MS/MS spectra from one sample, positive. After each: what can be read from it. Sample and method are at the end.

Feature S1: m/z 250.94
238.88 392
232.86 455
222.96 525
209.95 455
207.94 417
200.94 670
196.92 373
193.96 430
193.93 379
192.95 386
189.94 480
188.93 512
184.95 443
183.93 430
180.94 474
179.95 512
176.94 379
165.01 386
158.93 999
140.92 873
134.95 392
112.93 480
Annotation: Likely inorganic or metal-containing ion. Confidence 0.65. It comes off at 798 s.

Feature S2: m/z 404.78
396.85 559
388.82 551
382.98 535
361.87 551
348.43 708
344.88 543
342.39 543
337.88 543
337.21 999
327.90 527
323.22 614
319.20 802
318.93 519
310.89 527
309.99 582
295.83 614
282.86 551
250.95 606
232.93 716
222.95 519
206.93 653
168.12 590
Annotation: Likely inorganic or metal-containing ion. Confidence 0.65. It comes off at 801 s.

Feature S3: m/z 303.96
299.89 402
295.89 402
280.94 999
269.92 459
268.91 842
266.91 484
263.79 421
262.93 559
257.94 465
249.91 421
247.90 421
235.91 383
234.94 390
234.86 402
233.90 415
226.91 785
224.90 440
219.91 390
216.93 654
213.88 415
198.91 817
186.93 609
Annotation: Likely inorganic or metal-containing ion. Confidence 0.65. It comes off at 804 s.

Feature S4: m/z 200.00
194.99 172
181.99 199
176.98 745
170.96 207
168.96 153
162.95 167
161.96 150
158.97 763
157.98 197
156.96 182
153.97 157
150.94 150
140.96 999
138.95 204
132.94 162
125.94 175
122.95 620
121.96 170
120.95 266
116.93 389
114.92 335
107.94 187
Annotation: Likely inorganic or metal-containing ion. Confidence 0.65. It comes off at 804 s.

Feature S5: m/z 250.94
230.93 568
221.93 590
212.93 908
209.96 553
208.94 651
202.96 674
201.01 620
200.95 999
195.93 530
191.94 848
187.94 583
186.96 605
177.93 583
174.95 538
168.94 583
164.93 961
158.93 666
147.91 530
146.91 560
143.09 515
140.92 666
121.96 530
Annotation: Likely inorganic or metal-containing ion. Confidence 0.65. It comes off at 804 s.

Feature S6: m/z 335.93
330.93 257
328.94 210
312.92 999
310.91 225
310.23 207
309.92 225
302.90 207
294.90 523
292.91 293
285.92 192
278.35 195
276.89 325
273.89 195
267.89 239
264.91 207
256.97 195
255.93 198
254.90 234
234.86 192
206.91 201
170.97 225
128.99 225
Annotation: Likely inorganic or metal-containing ion. Confidence 0.65. It comes off at 806 s.

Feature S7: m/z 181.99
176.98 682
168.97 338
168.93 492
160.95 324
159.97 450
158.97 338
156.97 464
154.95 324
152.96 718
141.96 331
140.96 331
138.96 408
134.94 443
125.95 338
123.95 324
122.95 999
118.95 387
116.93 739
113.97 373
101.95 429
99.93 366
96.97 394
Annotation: Likely inorganic or metal-containing ion. Confidence 0.65. It comes off at 809 s.

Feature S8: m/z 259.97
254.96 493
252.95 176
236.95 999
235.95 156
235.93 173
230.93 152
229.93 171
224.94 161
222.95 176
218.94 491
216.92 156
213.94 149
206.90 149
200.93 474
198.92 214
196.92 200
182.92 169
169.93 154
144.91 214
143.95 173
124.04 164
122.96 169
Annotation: Likely inorganic or metal-containing ion. Confidence 0.65. It comes off at 810 s.

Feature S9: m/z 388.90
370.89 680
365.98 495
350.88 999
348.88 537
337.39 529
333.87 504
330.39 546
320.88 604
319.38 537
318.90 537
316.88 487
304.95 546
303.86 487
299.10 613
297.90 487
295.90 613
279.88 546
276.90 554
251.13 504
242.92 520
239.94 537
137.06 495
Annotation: Likely inorganic or metal-containing ion. Confidence 0.65. It comes off at 812 s.

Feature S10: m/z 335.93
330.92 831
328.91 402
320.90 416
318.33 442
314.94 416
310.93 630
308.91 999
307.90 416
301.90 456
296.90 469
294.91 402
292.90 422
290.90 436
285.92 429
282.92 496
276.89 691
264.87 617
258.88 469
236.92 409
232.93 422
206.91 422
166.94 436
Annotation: Likely inorganic or metal-containing ion. Confidence 0.65. It comes off at 813 s.

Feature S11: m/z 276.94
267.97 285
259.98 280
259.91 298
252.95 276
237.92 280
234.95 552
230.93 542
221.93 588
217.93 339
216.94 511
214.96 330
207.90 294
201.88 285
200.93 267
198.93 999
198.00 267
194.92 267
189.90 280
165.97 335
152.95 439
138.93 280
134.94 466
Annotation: Likely inorganic or metal-containing ion. Confidence 0.65. It comes off at 814 s.

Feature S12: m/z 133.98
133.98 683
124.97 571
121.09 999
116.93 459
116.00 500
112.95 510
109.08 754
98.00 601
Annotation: Likely inorganic or metal-containing ion. This scan alone may not settle the call. Confidence 0.78. It comes off at 817 s.

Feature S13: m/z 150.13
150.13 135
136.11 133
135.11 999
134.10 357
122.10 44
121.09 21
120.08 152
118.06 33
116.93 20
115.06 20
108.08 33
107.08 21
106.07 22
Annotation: Best ion formula, uncertain: C10H16N+. This scan alone may not settle the call. Confidence 0.76. It comes off at 818 s.

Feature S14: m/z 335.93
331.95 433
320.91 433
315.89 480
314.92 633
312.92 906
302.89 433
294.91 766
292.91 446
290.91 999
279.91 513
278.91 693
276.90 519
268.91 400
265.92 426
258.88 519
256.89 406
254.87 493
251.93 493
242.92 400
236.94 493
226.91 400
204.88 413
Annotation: Likely inorganic or metal-containing ion. Confidence 0.65. It comes off at 819 s.

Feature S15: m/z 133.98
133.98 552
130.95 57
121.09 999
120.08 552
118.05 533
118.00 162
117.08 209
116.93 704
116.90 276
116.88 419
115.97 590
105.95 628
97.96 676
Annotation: Likely inorganic or metal-containing ion. This scan alone may not settle the call. Confidence 0.77. It comes off at 821 s.

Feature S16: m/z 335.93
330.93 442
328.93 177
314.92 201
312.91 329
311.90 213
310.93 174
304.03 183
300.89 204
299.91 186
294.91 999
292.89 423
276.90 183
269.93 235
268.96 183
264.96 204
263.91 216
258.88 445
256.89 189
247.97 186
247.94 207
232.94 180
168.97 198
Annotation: Likely inorganic or metal-containing ion. Confidence 0.65. It comes off at 822 s.

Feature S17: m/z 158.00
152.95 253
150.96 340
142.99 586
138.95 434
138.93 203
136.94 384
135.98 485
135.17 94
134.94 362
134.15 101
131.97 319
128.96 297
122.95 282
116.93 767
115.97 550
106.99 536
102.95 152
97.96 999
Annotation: Likely inorganic or metal-containing ion. Confidence 0.65. It comes off at 822 s.

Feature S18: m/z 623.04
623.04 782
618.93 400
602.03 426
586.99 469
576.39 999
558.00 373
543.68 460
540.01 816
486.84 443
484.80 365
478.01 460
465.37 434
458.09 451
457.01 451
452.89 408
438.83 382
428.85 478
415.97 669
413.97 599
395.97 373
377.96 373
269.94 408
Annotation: Likely inorganic or metal-containing ion. Confidence 0.65. It comes off at 822 s.

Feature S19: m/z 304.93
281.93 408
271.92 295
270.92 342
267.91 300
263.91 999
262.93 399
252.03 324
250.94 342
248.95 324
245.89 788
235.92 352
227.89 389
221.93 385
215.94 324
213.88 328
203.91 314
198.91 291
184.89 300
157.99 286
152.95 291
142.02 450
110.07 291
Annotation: Likely inorganic or metal-containing ion. Confidence 0.65. It comes off at 823 s.

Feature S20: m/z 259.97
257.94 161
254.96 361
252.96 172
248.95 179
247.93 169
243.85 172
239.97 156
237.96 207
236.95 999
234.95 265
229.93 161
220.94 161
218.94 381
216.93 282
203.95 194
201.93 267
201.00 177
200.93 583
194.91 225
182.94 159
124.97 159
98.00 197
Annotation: Likely inorganic or metal-containing ion. Confidence 0.65. It comes off at 824 s.

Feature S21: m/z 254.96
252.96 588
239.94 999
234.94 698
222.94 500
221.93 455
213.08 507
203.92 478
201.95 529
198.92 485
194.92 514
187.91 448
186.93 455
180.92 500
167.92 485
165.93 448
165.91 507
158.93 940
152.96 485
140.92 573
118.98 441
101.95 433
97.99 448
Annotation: Likely inorganic or metal-containing ion. Confidence 0.65. It comes off at 825 s.

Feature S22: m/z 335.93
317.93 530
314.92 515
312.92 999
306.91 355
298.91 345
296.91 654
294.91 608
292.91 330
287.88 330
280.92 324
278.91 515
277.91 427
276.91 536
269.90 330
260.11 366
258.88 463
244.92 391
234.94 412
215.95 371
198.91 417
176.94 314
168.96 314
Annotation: Likely inorganic or metal-containing ion. Confidence 0.65. It comes off at 826 s.

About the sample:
Species: Homo sapiens
Mass spectrometer: maXis
Preparation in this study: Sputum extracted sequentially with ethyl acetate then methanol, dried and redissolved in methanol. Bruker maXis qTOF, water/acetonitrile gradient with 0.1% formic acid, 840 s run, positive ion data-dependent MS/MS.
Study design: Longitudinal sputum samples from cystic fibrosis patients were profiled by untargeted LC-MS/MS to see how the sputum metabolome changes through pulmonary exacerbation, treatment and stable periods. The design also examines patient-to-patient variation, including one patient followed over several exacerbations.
Clinical group: cystic fibrosis
Method: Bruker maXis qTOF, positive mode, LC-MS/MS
Extract: ethyl acetate then methanol
Material: sputum
Study: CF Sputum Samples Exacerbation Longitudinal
Keywords: cystic fibrosis, sputum
